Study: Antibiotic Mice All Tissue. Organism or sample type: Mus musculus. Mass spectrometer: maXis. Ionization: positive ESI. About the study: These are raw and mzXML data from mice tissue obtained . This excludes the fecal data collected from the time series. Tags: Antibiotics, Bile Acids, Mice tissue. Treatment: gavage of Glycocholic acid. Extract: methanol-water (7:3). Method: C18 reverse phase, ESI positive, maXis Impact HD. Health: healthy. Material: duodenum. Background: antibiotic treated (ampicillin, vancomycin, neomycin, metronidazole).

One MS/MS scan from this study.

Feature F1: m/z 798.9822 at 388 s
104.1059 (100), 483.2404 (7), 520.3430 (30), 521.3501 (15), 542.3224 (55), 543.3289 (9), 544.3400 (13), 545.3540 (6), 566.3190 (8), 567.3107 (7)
By mass alone: 104.1059 C5H14NO+. No confident formula. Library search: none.
